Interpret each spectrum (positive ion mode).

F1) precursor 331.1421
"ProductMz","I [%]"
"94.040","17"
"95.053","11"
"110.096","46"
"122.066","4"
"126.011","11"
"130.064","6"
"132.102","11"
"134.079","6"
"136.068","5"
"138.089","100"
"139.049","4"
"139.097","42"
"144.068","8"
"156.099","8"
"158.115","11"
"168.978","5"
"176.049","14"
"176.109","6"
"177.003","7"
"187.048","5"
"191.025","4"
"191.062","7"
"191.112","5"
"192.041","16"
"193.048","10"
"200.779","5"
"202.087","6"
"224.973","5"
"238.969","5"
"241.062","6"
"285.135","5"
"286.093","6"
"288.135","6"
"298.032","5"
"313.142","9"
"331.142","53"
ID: By mass alone: 134.079 C5H12NO3+, 110.096 C7H12N+. Candidate ion formulas, none certain: C13H23N4O4S+ (score 0.08, explains 91%). RT = 34 s

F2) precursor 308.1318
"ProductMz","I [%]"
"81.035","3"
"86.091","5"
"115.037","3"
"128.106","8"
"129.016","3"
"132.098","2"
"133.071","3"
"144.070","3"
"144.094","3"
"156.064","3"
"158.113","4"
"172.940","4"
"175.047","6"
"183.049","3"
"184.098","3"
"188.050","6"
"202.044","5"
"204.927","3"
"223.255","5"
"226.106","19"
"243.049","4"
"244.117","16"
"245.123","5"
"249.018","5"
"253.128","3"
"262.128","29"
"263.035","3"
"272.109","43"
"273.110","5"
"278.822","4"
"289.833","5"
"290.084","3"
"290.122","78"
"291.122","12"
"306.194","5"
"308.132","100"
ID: Likely formula C12H21NO8 ([M+H]+, ion C12H22NO8+). Class: Carboxylic acids and derivatives. A better scan would help confirm this. RT = 34 s.
Peaks: 308.132 C12H22NO8+ (precursor); 290.122 C12H20NO7+; 272.109 C12H18NO6+; 262.128 C11H20NO6+; 253.128 C10H21O7+; 244.117 C11H18NO5+; 226.106 C11H16NO4+; 183.049 C5H11O7+; 128.106 C7H14NO+; 115.037 C5H7O3+

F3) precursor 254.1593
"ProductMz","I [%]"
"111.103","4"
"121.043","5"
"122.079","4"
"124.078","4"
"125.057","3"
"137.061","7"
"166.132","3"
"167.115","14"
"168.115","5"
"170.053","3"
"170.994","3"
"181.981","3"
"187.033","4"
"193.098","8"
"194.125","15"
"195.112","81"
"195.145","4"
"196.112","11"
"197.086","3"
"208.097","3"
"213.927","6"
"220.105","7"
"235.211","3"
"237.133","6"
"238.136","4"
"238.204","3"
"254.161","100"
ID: Likely formula C11H19N5O2 ([M+H]+, ion C11H20N5O2+). A better scan would help confirm this. RT = 36 s.
Peaks: 254.161 C11H20N5O2+ (precursor); 237.133 C11H17N4O2+; 195.112 C10H15N2O2+; 194.125 C10H16N3O+
Possible structures for C11H19N5O2 [M+H]+ (probability): 0.33 Verpacamide A, NC(N)=NCCCC1NC(=O)C2CCCN2C1=O; 0.67 not listed

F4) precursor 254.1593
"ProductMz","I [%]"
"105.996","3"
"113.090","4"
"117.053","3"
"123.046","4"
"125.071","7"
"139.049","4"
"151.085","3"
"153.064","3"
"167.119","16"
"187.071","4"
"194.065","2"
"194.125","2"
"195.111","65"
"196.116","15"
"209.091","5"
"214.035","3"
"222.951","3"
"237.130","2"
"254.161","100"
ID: Likely formula C11H19N5O2 ([M+H]+, ion C11H20N5O2+). A better scan would help confirm this. RT = 37 s.
Peaks: 254.161 C11H20N5O2+ (precursor); 195.111 C10H15N2O2+; 151.085 C8H11N2O+; 139.049 C6H7N2O2+; 125.071 C6H9N2O+
Possible structures for C11H19N5O2 [M+H]+ (probability): 0.33 Verpacamide A, NC(N)=NCCCC1NC(=O)C2CCCN2C1=O; 0.67 not listed

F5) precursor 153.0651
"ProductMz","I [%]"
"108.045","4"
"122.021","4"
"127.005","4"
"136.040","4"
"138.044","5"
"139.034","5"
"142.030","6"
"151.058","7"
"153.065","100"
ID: Likely formula C7H8N2O2 ([M+H]+, ion C7H9N2O2+). RT = 37 s

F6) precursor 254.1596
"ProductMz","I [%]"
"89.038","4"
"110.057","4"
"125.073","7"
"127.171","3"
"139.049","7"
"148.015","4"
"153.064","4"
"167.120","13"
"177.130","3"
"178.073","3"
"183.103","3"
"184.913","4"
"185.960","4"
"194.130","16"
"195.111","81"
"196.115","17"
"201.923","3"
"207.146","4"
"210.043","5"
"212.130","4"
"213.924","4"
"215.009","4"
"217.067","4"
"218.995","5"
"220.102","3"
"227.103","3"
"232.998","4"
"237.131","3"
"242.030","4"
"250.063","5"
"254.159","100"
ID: Likely formula C11H19N5O2 ([M+H]+, ion C11H20N5O2+). A better scan would help confirm this. RT = 38 s.
Peaks: 254.159 C11H20N5O2+ (precursor); 195.111 C10H15N2O2+; 153.064 C7H9N2O2+; 139.049 C6H7N2O2+; 89.038 C7H5+
Possible structures for C11H19N5O2 [M+H]+ (probability): 0.33 Verpacamide A, NC(N)=NCCCC1NC(=O)C2CCCN2C1=O; 0.67 not listed

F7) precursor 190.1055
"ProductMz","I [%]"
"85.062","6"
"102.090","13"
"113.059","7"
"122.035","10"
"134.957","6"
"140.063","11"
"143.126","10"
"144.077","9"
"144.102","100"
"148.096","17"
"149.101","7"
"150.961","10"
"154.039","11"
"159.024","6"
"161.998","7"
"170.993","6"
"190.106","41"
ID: The ion is C8H16NO4+. A better scan would help confirm this. RT = 40 s.
Peaks: 190.106 C8H16NO4+ (precursor); 148.096 C6H14NO3+; 144.102 C7H14NO2+; 113.059 C6H9O2+; 102.090 C5H12NO+

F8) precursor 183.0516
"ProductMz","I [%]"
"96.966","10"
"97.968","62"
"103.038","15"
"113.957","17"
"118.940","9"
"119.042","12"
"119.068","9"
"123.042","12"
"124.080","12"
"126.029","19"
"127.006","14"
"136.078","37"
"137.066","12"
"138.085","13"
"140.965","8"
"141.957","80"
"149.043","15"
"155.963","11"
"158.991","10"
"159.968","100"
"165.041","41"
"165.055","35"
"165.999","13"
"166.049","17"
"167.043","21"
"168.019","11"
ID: Neutral losses: H2O to 165.041. By mass alone: 119.068 C5H11O3+, 103.038 C4H7O3+. RT = 41 s

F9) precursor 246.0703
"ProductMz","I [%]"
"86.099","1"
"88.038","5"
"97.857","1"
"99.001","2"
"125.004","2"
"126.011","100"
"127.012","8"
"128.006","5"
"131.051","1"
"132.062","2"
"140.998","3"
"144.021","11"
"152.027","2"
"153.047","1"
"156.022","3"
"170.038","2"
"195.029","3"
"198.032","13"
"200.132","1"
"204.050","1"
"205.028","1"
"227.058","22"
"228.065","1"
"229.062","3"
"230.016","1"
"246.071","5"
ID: Likely iron adduct ion: FeC10H22OS+. RT = 42 s

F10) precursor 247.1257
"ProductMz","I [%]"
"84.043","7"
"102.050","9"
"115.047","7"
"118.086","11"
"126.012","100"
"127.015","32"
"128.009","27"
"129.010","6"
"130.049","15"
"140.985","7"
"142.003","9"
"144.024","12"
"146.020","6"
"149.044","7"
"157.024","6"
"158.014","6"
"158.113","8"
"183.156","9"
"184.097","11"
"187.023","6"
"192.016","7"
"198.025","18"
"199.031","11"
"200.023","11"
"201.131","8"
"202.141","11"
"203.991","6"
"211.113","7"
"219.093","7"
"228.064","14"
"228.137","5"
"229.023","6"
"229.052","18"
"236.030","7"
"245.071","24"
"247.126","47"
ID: Ion formula probably C10H19N2O5+. A better scan would help confirm this. RT = 47 s

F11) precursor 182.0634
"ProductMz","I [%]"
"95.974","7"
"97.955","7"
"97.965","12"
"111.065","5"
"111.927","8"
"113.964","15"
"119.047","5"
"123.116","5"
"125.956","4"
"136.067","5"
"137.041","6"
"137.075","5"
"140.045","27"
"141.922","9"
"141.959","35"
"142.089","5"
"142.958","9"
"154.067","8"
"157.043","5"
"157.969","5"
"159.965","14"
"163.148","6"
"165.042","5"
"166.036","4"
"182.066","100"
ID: Neutral losses: CO to 154.067, CH3NO to 137.041. RT = 50 s

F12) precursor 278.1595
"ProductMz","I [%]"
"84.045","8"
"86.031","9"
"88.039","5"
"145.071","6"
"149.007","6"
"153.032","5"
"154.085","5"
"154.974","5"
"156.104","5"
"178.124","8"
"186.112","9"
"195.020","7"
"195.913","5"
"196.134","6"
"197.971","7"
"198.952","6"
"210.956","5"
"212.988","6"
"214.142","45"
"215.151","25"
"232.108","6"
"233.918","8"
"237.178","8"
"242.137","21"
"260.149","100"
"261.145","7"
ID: Likely formula C12H23NO6 ([M+H]+, ion C12H24NO6+). A better scan would help confirm this. RT = 51 s.
Peaks: 260.149 C12H22NO5+; 242.137 C12H20NO4+; 214.142 C11H20NO3+; 186.112 C9H16NO3+; 149.007 C4H5O6+; 88.039 C3H6NO2+; 84.045 C4H6NO+

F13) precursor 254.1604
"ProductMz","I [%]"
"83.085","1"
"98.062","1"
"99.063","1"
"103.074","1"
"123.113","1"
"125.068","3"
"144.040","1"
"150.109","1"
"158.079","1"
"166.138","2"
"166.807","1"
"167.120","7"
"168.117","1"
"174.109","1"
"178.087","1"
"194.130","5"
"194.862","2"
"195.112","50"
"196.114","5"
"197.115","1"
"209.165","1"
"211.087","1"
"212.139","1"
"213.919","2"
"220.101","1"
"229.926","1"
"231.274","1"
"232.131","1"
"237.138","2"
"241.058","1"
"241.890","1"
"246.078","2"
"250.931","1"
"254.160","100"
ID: [M+H]+ of C11H19N5O2; a weak lead is Verpacamide A, NC(N)=NCCCC1NC(=O)C2CCCN2C1=O or something close to it. Class: Carboxylic acids and derivatives. A better scan would help confirm this. RT = 59 s.
Peaks: 254.160 C11H20N5O2+ (precursor); 195.112 C10H15N2O2+
Possible structures for C11H19N5O2 [M+H]+ (probability): 0.62 Verpacamide A, NC(N)=NCCCC1NC(=O)C2CCCN2C1=O; 0.38 not listed

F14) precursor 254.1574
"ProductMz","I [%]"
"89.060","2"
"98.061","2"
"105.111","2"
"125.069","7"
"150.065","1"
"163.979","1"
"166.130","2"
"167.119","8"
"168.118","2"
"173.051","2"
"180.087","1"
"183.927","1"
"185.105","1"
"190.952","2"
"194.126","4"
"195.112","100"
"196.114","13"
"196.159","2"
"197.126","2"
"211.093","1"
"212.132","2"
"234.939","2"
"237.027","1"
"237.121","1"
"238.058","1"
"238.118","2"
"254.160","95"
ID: [M+H]+ of C11H19N5O2; a weak lead is Verpacamide A, NC(N)=NCCCC1NC(=O)C2CCCN2C1=O or something close to it. Class: Carboxylic acids and derivatives. A better scan would help confirm this. RT = 62 s.
Peaks: 254.160 C11H20N5O2+ (precursor); 195.112 C10H15N2O2+; 194.126 C10H16N3O+; 125.069 C6H9N2O+
Possible structures for C11H19N5O2 [M+H]+ (probability): 0.56 Verpacamide A, NC(N)=NCCCC1NC(=O)C2CCCN2C1=O; 0.44 not listed

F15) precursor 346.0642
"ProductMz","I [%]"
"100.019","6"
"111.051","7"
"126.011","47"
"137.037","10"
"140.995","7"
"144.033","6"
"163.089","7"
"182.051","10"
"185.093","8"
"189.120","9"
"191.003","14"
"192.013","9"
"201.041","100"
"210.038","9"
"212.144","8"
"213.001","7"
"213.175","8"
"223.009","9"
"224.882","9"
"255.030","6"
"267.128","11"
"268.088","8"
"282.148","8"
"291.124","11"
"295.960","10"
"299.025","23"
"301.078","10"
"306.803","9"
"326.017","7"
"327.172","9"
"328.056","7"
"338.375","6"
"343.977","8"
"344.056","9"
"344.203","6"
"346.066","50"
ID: Likely formula C11H15N5O4S2 ([M+H]+, ion C11H16N5O4S2+). A better scan would help confirm this. RT = 66 s.
Peaks: 299.025 C10H11N4O3S2+; 191.003 C4H7N4OS2+; 126.011 C4H4N3S+
Possible structures for C11H15N5O4S2 [M+H]+ (probability): 0.14 CON=C(C(=O)NCC1NC(C(=O)O)CS1)c1csc(N)n1 (in silico); 0.86 not listed

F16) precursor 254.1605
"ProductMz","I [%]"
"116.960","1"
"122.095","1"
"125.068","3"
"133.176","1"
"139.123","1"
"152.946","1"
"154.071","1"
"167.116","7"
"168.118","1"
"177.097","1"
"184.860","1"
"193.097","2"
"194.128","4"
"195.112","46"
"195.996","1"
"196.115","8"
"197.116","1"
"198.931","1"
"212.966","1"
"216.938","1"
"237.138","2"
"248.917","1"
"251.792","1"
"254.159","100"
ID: [M+H]+ of C11H19N5O2; a weak lead is Verpacamide A, NC(N)=NCCCC1NC(=O)C2CCCN2C1=O or something close to it. Class: Carboxylic acids and derivatives. RT = 69 s.
Peaks: 254.159 C11H20N5O2+ (precursor); 195.112 C10H15N2O2+; 194.128 C10H16N3O+; 167.116 C9H15N2O+
Possible structures for C11H19N5O2 [M+H]+ (probability): 0.66 Verpacamide A, NC(N)=NCCCC1NC(=O)C2CCCN2C1=O; 0.34 not listed

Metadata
Sample origin: Homo sapiens
Instrument: maXis
Study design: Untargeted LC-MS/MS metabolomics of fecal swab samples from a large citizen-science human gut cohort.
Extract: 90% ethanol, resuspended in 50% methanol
Material: feces
Clinical group: unhealthy (not otherwise specified)
Project: AmericanGut3K dataset
